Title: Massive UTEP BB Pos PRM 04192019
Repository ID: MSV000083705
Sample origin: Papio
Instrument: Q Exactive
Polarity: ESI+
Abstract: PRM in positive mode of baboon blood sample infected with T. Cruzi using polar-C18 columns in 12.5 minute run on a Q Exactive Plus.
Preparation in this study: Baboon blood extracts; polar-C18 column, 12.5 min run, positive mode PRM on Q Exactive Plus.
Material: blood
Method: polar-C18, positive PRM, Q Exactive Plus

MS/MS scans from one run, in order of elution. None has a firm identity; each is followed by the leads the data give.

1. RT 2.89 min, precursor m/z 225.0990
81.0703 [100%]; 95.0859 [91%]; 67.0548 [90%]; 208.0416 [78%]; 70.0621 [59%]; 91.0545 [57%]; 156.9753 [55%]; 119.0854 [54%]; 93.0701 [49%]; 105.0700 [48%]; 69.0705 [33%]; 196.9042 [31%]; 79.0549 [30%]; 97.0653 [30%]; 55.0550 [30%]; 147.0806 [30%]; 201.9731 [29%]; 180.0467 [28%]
Formula candidates: C9H13N4O3+, score 0.21. Fragments with one fitting formula: 105.0700 C8H9+, 95.0859 C7H11+, 93.0701 C7H9+, 91.0545 C7H7+, 81.0703 C6H9+, 79.0549 C6H7+, 69.0705 C5H9+, 67.0548 C5H7+, 55.0550 C4H7+.

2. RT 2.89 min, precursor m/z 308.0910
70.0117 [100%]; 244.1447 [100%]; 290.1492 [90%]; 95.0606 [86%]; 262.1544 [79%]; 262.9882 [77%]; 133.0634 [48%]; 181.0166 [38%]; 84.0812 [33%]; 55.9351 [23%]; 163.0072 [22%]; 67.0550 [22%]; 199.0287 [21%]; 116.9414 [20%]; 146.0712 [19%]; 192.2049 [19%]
Fragments with one fitting formula: 95.0606 C5H7N2+, 84.0812 C5H10N+, 67.0550 C5H7+.

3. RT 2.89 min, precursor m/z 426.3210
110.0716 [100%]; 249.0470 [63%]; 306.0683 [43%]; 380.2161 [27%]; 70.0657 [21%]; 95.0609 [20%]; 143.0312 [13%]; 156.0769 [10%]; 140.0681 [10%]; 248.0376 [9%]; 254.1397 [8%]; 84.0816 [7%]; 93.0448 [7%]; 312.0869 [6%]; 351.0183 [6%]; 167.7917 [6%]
Fragments with one fitting formula: 95.0609 C5H7N2+, 84.0816 C5H10N+, 70.0657 C4H8N+.

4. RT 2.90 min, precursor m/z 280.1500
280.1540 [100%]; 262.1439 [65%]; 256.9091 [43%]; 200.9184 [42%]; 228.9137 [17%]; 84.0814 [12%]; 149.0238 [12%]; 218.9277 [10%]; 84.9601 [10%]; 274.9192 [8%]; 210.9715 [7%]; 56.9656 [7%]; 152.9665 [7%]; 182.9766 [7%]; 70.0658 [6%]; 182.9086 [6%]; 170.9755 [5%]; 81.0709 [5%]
Reads as inorganic or metal-containing ion. This scan alone may not settle the call.

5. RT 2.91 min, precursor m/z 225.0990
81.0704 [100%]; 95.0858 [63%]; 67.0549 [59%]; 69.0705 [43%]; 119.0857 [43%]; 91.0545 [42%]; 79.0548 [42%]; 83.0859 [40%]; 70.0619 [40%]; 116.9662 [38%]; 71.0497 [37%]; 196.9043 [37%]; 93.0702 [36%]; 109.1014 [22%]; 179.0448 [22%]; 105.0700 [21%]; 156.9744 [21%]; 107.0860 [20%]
Formula candidates: C9H13N4O3+, score 0.19. Fragments with one fitting formula: 119.0857 C9H11+, 109.1014 C8H13+, 107.0860 C8H11+, 105.0700 C8H9+, 95.0858 C7H11+, 93.0702 C7H9+, 91.0545 C7H7+, 83.0859 C6H11+, 81.0704 C6H9+, 79.0548 C6H7+, 69.0705 C5H9+, 67.0549 C5H7+.

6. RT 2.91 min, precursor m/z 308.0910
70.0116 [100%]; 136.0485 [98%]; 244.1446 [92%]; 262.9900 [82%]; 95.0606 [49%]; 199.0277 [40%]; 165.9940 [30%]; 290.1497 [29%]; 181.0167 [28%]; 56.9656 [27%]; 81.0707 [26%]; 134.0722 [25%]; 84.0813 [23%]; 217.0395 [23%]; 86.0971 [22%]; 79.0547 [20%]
Fragments with one fitting formula: 95.0606 C5H7N2+, 86.0971 C5H12N+, 84.0813 C5H10N+, 81.0707 C6H9+, 79.0547 C6H7+.

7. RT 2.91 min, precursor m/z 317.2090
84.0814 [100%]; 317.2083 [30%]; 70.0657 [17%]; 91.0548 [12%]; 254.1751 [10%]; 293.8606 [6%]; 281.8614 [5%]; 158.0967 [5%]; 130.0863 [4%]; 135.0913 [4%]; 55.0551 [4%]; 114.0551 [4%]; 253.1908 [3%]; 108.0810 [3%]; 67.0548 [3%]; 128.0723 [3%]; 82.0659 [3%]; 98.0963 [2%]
Fragments with one fitting formula: 91.0548 C7H7+, 84.0814 C5H10N+, 70.0657 C4H8N+.

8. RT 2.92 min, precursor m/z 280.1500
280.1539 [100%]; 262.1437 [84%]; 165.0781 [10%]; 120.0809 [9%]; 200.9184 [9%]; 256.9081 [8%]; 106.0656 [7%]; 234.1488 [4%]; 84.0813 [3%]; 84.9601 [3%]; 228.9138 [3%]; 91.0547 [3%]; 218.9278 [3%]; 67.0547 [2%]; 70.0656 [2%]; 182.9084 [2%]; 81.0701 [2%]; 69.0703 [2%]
Reads as inorganic or metal-containing ion. This scan alone may not settle the call.
